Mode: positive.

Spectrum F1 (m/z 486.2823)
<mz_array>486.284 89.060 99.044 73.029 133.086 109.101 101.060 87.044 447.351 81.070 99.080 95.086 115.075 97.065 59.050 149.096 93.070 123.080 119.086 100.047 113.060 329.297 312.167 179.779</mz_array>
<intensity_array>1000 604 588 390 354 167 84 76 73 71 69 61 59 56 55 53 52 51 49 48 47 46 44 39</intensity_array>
<ann>"C26H41NNaO6+ precursor" "" "C5H7O2+" "C3H5O2+" "" "C8H13+" "C5H9O2+" "C4H7O2+" "" "C6H9+" "C6H11O+" "C7H11+" "C6H11O2+" "C6H9O+" "C3H7O+" "C10H13O+" "C7H9+" "C8H11O+" "C9H11+" "" "C6H9O2+" "" "" ""</ann>
Call: Best ion formula, uncertain: C26H41NNaO6+. Another ion of the same compound would help confirm this. Eluted at 3.8 min.

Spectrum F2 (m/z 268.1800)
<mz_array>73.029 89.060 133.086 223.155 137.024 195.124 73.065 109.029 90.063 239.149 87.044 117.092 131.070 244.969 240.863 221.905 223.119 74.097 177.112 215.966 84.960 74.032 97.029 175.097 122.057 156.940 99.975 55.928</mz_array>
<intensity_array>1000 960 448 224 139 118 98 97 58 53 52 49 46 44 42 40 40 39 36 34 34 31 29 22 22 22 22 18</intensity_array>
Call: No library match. No confident formula. Small ions: 89.060 C4H9O2+, 73.065 C4H9O+. Possible markers: 89.060 (polyethylene glycol unit). Eluted at 9.5 min.

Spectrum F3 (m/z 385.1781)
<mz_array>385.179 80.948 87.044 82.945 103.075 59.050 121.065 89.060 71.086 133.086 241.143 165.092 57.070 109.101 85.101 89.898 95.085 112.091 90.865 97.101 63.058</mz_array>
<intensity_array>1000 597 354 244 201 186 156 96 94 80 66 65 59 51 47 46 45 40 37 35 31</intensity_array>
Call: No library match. No confident formula. Small ions: 121.065 C8H9O+, 109.101 C8H13+, 97.101 C7H13+, 95.085 C7H11+, 89.060 C4H9O2+, 87.044 C4H7O2+, 85.101 C6H13+, 71.086 C5H11+, 59.050 C3H7O+, 57.070 C4H9+. Possible markers: 89.060 (polyethylene glycol unit). Eluted at 5.3 min.

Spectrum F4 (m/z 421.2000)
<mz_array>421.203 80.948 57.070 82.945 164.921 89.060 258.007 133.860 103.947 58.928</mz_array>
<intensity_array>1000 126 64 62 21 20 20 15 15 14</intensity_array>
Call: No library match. No confident formula. Small ions: 89.060 C4H9O2+, 57.070 C4H9+. Possible markers: 89.060 (polyethylene glycol unit). Eluted at 5.5 min.

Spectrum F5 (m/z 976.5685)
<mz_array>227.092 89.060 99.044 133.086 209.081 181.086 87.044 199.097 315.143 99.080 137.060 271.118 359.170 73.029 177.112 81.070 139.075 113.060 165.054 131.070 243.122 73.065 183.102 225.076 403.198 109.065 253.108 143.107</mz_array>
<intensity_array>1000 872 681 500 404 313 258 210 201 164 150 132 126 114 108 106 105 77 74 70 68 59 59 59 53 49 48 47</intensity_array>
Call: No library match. No confident formula. Small ions: 113.060 C6H9O2+, 89.060 C4H9O2+, 87.044 C4H7O2+, 81.070 C6H9+, 73.065 C4H9O+, 73.029 C3H5O2+. Possible markers: 89.060 (polyethylene glycol unit). Eluted at 3.6 min.

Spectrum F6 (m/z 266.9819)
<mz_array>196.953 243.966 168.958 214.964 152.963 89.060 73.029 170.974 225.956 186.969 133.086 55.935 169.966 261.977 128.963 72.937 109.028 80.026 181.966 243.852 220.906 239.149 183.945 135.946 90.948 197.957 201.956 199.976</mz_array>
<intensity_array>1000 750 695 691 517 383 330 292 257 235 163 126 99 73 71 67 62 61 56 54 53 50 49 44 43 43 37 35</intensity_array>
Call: Likely inorganic or metal-containing ion. Eluted at 8.5 min.

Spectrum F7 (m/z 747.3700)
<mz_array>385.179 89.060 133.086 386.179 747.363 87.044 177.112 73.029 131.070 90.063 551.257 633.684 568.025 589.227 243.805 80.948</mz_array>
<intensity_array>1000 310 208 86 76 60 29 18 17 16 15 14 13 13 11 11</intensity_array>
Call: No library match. No confident formula. Small ions: 89.060 C4H9O2+, 87.044 C4H7O2+. Possible markers: 89.060 (polyethylene glycol unit). Eluted at 5.0 min.

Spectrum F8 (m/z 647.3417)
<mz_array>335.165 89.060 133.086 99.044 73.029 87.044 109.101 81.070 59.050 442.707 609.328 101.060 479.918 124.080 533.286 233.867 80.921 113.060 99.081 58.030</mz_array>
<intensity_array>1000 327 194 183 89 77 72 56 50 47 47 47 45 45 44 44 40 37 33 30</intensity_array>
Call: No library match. Ranked ion formulas (unconfirmed): C35H51O11+ (score 0.58, explains 76%). The first would be C35H50O11 as [M+H]+. If C35H51O11+: main product ions: 609.328 C32H49O11+, 335.165 C22H23O3+, 109.101 C8H13+, 101.060 C5H9O2+, 99.044 C5H7O2+, 89.060 C4H9O2+, 87.044 C4H7O2+, 81.070 C6H9+, 73.029 C3H5O2+, 59.050 C3H7O+. Eluted at 4.4 min.

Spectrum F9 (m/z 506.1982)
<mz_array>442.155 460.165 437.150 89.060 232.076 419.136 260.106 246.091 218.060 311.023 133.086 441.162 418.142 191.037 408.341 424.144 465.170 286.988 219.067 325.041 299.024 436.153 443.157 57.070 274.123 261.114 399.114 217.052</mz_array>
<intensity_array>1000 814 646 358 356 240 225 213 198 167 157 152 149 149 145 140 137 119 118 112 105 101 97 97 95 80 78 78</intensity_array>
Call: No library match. No confident formula. Small ions: 89.060 C4H9O2+, 57.070 C4H9+. Possible markers: 89.060 (polyethylene glycol unit). Eluted at 4.6 min.

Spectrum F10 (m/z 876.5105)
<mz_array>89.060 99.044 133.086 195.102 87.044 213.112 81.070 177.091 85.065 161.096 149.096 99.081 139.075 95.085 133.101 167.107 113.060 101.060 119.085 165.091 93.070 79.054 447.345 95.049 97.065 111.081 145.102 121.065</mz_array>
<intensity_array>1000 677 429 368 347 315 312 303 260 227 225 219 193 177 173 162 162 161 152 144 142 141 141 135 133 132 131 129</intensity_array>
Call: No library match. No confident formula. Small ions: 167.107 C10H15O2+, 149.096 C10H13O+, 145.102 C11H13+, 121.065 C8H9O+, 119.085 C9H11+, 111.081 C7H11O+, 99.081 C6H11O+, 97.065 C6H9O+, 95.085 C7H11+, 95.049 C6H7O+, 93.070 C7H9+, 89.060 C4H9O2+, 87.044 C4H7O2+, 85.065 C5H9O+, 81.070 C6H9+, 79.054 C6H7+. Possible markers: 89.060 (polyethylene glycol unit). Eluted at 4.4 min.

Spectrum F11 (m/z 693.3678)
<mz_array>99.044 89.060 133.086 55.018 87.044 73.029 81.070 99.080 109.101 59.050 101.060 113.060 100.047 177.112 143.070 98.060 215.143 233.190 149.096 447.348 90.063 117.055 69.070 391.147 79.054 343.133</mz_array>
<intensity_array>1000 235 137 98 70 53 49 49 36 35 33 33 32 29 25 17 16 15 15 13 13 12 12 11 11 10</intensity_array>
<ann>"C5H7O2+" "C4H9O2+" "" "C3H3O+" "C4H7O2+" "C3H5O2+" "C6H9+" "C6H11O+" "" "" "" "" "" "" "" "" "" "" "" "" "" "" "" "" "" ""</ann>
Call: Best ion formula, uncertain: C33H57O15+. Eluted at 4.0 min.
Possible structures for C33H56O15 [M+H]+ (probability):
- C=CC(=O)OCCOCCOCCOCC(CC)(COCCOCCOCCOC(=O)C=C)COCCOCCOCCOC(=O)C=C (15%)
- C=CC(=O)OCCOCCOCCOCC(CC)(COCCOCCOCC)COCCOCCOC(COC(=O)C=C)OC(=O)C=C (9%)
- C=CC(=O)OCCOCCOC(C)COC(CC)(OCC(C)OCCOCCOC(=O)C=C)OCC(C)OCCOCCOC(=O)C=C (7%)
- something else (69%)

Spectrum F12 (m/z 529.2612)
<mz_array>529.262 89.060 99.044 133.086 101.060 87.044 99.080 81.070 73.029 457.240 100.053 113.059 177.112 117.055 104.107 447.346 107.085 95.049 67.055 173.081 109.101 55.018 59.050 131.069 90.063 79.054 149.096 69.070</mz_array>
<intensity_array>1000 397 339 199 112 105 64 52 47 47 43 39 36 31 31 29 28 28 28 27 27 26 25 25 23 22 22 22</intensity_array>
<ann>"C24H42NaO11+ precursor" "C4H9O2+" "C5H7O2+" "" "C5H9O2+" "C4H7O2+" "C6H11O+" "C6H9+" "C3H5O2+" "C21H38NaO9+ loss of C3H4O2" "" "C6H9O2+" "C8H17O4+" "C5H9O3+" "" "" "C8H11+" "C6H7O+" "C5H7+" "C8H13O4+" "C8H13+" "C3H3O+" "C3H7O+" "C6H11O3+" "" "C6H7+" "C10H13O+" "C5H9+"</ann>
Call: Likely formula C24H42O11 ([M+Na]+, ion C24H42NaO11+). Another ion of the same compound would help confirm this. Eluted at 3.4 min.

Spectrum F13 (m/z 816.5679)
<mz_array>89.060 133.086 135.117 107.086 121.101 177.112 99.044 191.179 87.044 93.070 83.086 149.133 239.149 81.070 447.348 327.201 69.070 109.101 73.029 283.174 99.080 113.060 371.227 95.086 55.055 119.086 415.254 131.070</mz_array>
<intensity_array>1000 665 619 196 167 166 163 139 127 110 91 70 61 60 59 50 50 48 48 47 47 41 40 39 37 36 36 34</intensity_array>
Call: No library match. No confident formula. Small ions: 149.133 C11H17+, 135.117 C10H15+, 121.101 C9H13+, 107.086 C8H11+, 93.070 C7H9+, 89.060 C4H9O2+, 87.044 C4H7O2+, 83.086 C6H11+, 81.070 C6H9+. Possible markers: 89.060 (polyethylene glycol unit). Eluted at 4.0 min.

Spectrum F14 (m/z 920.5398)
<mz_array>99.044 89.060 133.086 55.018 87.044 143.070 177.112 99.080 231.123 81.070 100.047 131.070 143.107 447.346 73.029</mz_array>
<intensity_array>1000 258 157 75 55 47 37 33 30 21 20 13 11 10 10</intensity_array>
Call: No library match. No confident formula. Small ions: 89.060 C4H9O2+, 87.044 C4H7O2+, 55.018 C3H3O+. Possible markers: 89.060 (polyethylene glycol unit). Eluted at 3.5 min.

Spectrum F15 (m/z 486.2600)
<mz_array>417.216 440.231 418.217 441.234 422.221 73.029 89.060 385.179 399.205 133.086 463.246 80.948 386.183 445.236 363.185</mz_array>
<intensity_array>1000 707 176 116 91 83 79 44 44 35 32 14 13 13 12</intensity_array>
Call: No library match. Ranked ion formulas (unconfirmed): C24H41NO7P+ (score 0.35, explains 75%); C26H36N3O6+ (score 0.13, explains 73%). Small ions: 89.060 C4H9O2+, 73.029 C3H5O2+. Eluted at 5.0 min.

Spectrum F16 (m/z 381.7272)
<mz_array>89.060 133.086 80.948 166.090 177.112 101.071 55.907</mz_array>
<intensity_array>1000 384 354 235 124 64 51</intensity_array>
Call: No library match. No confident formula. Small ions: 101.071 C4H9N2O+, 89.060 C4H9O2+. Possible markers: 89.060 (polyethylene glycol unit). Eluted at 8.1 min.

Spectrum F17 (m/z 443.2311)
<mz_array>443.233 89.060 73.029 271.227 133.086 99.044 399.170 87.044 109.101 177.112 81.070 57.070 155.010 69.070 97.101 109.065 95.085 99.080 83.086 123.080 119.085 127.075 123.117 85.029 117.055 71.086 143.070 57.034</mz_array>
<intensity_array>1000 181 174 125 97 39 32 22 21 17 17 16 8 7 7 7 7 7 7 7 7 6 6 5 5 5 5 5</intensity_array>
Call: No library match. Ranked ion formulas (unconfirmed): C20H35N4O5S+ (score 0.08, explains 97%). Small ions: 109.101 C8H13+, 89.060 C4H9O2+, 87.044 C4H7O2+, 81.070 C6H9+, 73.029 C3H5O2+, 57.070 C4H9+. Possible markers: 89.060 (polyethylene glycol unit). Eluted at 3.7 min.

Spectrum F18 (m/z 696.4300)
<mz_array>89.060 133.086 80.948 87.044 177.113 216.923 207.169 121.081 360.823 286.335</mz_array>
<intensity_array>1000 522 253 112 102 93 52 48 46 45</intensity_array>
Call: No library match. Ranked ion formulas (unconfirmed): C37H62NO11+ (score 0.40, explains 59%). Small ions: 89.060 C4H9O2+, 87.044 C4H7O2+. Possible markers: 89.060 (polyethylene glycol unit). Eluted at 7.9 min.

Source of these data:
Source given for the study: environmental samples
Instrument: Q Exactive
Study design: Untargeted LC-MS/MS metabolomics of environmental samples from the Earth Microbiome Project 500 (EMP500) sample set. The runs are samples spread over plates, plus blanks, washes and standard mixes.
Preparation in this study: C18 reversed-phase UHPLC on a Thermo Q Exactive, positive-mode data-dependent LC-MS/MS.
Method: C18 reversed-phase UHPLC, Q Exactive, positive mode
Title: EMP 500 Metabolomics
Tags: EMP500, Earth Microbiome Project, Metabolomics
